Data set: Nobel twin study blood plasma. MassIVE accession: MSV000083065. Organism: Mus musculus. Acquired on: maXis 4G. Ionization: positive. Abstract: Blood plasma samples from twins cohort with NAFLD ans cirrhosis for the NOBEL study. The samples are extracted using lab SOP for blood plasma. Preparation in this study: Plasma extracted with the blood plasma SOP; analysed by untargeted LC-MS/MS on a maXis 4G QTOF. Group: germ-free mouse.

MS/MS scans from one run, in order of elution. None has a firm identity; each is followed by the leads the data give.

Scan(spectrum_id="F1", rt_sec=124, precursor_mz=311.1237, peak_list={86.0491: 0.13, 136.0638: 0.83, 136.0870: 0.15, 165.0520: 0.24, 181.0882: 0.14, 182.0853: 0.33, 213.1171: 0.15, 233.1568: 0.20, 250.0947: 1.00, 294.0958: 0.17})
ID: Composition C14H19N2O6+; not identified further. A better scan would help confirm this.

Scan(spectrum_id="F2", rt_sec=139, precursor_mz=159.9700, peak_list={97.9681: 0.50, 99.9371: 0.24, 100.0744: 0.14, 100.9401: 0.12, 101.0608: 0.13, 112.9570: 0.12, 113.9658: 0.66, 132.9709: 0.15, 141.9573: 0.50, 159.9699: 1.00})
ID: Reads as inorganic or metal-containing ion.

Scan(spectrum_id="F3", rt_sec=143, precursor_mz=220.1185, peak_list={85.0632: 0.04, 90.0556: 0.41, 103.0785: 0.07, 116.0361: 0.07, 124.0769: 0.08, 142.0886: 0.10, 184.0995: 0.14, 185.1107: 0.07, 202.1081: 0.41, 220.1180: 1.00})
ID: Likely pantothenic acid, CC(C)(CO)C(O)C(=O)NCCC(=O)O (C9H17NO5, [M+H]+). Class: Organooxygen compounds. A better scan would help confirm this.
Annotated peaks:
  220.1180: C9H18NO5+ (precursor)
  202.1081: C9H16NO4+ loss of H2O
  124.0769: C7H10NO+ loss of C2H8O4
  90.0556: C3H8NO2+ loss of C6H10O3
Structure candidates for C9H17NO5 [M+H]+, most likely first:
  pantothenic acid, CC(C)(CO)C(O)C(=O)NCCC(=O)O: 0.86
  not listed: 0.14

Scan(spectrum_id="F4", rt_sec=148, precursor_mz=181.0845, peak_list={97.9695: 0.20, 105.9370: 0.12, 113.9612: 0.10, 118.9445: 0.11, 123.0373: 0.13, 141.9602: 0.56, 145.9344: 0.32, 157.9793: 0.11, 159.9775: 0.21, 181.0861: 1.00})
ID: Reads as inorganic or metal-containing ion. A better scan would help confirm this.

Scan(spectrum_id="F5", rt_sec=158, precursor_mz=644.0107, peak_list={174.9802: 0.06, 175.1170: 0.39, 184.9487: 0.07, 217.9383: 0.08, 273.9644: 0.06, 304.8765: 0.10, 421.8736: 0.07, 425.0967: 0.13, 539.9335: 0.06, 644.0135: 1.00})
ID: Reads as inorganic or metal-containing ion.

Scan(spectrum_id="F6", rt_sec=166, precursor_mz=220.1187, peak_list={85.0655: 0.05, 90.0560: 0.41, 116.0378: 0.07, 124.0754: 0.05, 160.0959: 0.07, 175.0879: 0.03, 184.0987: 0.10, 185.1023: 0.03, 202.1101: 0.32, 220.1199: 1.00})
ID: Likely pantothenic acid, CC(C)(CO)C(O)C(=O)NCCC(=O)O (C9H17NO5, [M+H]+). A better scan would help confirm this.
Annotated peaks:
  220.1199: C9H18NO5+ (precursor)
  184.0987: C9H14NO3+ loss of 2 H2O
  90.0560: C3H8NO2+ loss of C6H10O3
  85.0655: C5H9O+ loss of C4H9NO4
Structure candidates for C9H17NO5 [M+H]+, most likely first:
  pantothenic acid, CC(C)(CO)C(O)C(=O)NCCC(=O)O: 0.86
  not listed: 0.14

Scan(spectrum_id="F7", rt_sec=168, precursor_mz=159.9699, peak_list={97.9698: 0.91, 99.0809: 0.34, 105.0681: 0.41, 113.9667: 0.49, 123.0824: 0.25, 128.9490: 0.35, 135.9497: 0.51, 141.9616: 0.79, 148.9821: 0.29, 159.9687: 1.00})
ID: Ion formula probably C4H2NO4S+. A better scan would help confirm this.

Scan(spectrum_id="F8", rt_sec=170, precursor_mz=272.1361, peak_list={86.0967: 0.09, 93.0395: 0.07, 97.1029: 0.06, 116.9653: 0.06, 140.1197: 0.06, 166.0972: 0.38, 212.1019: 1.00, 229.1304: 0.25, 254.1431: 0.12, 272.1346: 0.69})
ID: Small ions: 86.0967 C5H12N+.
